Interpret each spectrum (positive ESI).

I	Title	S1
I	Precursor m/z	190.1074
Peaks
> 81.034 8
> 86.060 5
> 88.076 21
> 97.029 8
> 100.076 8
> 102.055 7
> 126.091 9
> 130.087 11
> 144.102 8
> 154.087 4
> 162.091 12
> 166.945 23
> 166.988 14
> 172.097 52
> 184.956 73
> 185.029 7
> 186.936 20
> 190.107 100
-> Composition C8H16NO4+; not identified further. Retention 0.7 min.

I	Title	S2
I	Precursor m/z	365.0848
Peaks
> 185.042 44 C6H10NaO5+
> 203.053 100 C6H12NaO6+
-> Tentatively Caffeic acid hexoside, O=C(C=Cc1ccc(O)c(O)c1)OC1OC(CO)C(O)C(O)C1O or a related isomer (C15H18O9, [M+Na]+). Retention 1.3 min.
Possible structures for C15H18O9 [M+Na]+ (probability): Caffeic acid hexoside, O=C(C=Cc1ccc(O)c(O)c1)OC1OC(CO)C(O)C(O)C1O (0.22); something else (0.78)

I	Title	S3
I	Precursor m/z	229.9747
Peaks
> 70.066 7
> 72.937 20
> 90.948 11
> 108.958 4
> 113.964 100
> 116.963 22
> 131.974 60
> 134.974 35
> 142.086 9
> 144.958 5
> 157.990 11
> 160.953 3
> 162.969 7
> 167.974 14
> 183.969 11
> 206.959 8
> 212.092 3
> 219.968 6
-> Reads as inorganic or metal-containing ion. Retention 2.5 min.

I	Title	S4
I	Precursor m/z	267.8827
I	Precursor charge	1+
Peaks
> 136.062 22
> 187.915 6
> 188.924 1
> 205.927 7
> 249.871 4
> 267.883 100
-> Reads as inorganic or metal-containing ion. Retention 4.1 min.

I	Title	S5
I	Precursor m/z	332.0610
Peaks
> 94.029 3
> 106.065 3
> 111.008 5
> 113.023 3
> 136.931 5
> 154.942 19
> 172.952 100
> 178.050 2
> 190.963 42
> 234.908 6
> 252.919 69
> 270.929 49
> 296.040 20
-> Tentative composition C12H14NO10+. A better scan would help confirm this. Some main peaks are unassigned, so the spectrum may be mixed. Retention 4.1 min.

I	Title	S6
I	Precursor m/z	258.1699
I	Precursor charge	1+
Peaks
> 70.065 10 C4H8N+
> 72.081 25 C4H10N+
> 81.070 13 C6H9+
> 84.044 3 C4H6NO+
> 84.081 16 C5H10N+
> 86.097 7 C5H12N+
> 95.086 7 C7H11+
> 98.060 2 C5H8NO+
> 101.060 2 C5H9O2+
> 104.107 3 C5H14NO+
> 111.081 2 C7H11O+
> 123.117 24 C9H15+
> 129.102 4
> 154.050 2
> 170.154 24 C10H20NO+
> 234.951 7
> 241.228 9
> 258.170 100 precursor
-> Tentative composition C13H24NO4+. A better scan would help confirm this. Retention 7.4 min.
Possible structures for C13H23NO4 [M+H]+ (probability): CN1C(C)(C)CC(OC(=O)CC(=O)O)CC1(C)C (0.16); something else (0.84)

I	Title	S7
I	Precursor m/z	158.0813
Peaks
> 70.065 100 C4H8N+ pyrrolinium (proline/pyrrolidine immonium)
> 72.937 3
> 84.045 3
> 84.081 2
> 90.948 3
> 97.008 13
> 98.060 4
> 106.992 6
> 112.076 57 C6H10NO+
> 116.071 24 C5H10NO2+
> 125.002 18
> 125.961 2
> 128.951 5
> 135.945 3
> 140.071 3
> 146.961 6
> 153.956 2
> 158.082 10 precursor
-> [M+H]+ of C7H11NO3, probably N-acetylproline, CC(=O)N1CCCC1C(=O)O. Class: Carboxylic acids and derivatives. Retention 7.7 min.
Possible structures for C7H11NO3 [M+H]+ (probability): N-acetylproline, CC(=O)N1CCCC1C(=O)O (0.78); 2-acetamidopent-4-enoic acid, C=CCC(NC(C)=O)C(=O)O (0.03); something else (0.19)

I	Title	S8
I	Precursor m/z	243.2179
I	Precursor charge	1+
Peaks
> 72.081 41 C4H10N+
> 84.081 96 C5H10N+
> 98.096 16 C6H12N+
> 112.112 61 C7H14N+
> 118.065 18 C8H8N+
> 127.112 21 C8H15O+
> 129.139 17 C7H17N2+
> 130.065 58 C9H8N+
> 134.125 26
> 148.141 75
> 169.170 27 C10H21N2+
> 170.154 76 C10H20NO+
> 184.170 26 C11H22NO+
> 187.180 13 C10H23N2O+
> 197.107 17
> 212.176 13 C11H22N3O+
> 226.174 39
> 243.218 100 precursor
-> Likely formula C12H26N4O ([M+H]+, ion C12H27N4O+). A better scan would help confirm this. Retention 8.1 min.

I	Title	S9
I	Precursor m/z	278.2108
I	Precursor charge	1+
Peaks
> 91.054 82 C7H7+
> 119.086 11 C9H11+
> 186.149 26 C10H20NO2+
> 278.211 100 precursor
-> Likely formula C17H28NO2 ([M]+, ion C17H28NO2+). Retention 8.3 min.
Possible structures for C17H28NO2 [M]+ (probability): C[N+](C)(CCCCCCCC(=O)O)Cc1ccccc1 (in silico) (0.24); something else (0.76)

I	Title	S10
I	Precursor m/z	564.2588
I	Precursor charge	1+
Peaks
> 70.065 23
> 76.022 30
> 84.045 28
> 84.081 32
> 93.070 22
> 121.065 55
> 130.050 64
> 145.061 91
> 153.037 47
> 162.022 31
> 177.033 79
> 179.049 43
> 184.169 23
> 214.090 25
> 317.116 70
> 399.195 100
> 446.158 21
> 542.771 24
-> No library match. No confident formula. Fragments with one fitting formula: 145.061 C5H9N2O3+, 130.050 C5H8NO3+, 93.070 C7H9+, 84.081 C5H10N+, 84.045 C4H6NO+, 70.065 C4H8N+. Often a marker: 84.081 (lysine or pipecolate immonium), 84.045 (glutamate or glutamine fragment), 70.065 (proline immonium); isomers are possible. Retention 9.0 min.

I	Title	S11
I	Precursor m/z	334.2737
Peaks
> 73.029 4
> 85.029 13 C4H5O2+
> 85.065 3
> 91.054 13 C7H7+
> 97.028 4
> 103.075 3
> 113.023 4
> 117.070 5 C9H9+
> 119.086 100 C9H11+
> 131.034 4
> 141.018 5
> 159.102 16
> 201.111 2
> 214.180 18 C12H24NO2+
> 223.118 9
> 288.195 5
> 316.226 7
> 334.274 53 precursor
-> Likely formula C21H36NO2 ([M]+, ion C21H36NO2+). Retention 9.0 min.
Possible structures for C21H36NO2 [M]+ (probability): CCc1ccc(C[N+](C)(C)CCCCCCCCCC(=O)O)cc1 (in silico) (0.13); something else (0.87)

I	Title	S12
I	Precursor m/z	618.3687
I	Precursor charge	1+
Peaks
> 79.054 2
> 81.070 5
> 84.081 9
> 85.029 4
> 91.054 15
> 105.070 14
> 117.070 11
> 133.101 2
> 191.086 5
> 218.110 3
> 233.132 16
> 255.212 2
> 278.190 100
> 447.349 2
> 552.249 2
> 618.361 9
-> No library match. Formula candidates: C27H56NO14+, score 0.83. Assuming C27H56NO14+: peaks explained: 278.190 C20H24N+, 233.132 C18H17+, 191.086 C15H11+, 117.070 C9H9+, 105.070 C8H9+, 91.054 C7H7+, 85.029 C4H5O2+, 81.070 C6H9+. Retention 9.0 min.

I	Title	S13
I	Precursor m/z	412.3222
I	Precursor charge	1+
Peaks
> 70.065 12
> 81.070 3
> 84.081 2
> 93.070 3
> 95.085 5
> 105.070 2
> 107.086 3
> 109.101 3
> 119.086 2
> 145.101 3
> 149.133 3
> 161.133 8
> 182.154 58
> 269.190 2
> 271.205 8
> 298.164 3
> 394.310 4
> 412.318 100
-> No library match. Formula candidates: C27H42NO2+, score 0.83. Assuming C27H42NO2+: assigned ions: 394.310 C27H40NO+, 271.205 C19H27O+, 182.154 C11H20NO+, 161.133 C12H17+, 149.133 C11H17+, 145.101 C11H13+, 109.101 C8H13+, 107.086 C8H11+, 105.070 C8H9+, 95.085 C7H11+, 93.070 C7H9+, 81.070 C6H9+, 70.065 C4H8N+. Retention 9.2 min.

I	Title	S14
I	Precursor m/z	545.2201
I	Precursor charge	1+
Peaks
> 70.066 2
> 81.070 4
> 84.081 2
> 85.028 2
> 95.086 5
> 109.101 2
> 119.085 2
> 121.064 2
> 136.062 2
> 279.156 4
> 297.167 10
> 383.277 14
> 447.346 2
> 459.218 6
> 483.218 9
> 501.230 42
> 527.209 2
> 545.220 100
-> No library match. No confident formula. Precursor loses CO2 to 501.230. Fragments with one fitting formula: 109.101 C8H13+, 95.086 C7H11+, 85.028 C4H5O2+, 84.081 C5H10N+, 81.070 C6H9+. Retention 9.4 min.

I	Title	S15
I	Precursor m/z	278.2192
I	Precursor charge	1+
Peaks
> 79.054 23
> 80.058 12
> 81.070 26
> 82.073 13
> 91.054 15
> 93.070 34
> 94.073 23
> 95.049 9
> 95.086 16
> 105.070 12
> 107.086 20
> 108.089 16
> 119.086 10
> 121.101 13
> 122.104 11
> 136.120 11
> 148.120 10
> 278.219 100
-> Likely formula C18H28O2 ([M+H]+, ion C18H29O2+). Class: Prenol lipids. The selected precursor is its M+1 isotope peak. Retention 10.4 min.

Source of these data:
Species: Solanum lycopersicum
Mass spectrometer: Q Exactive
Time: 1 days post planting
Material: Seedling
Method: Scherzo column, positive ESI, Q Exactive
Extract: methanol-water (1:1)
Data set: Tomato Endophyte Positive Mode
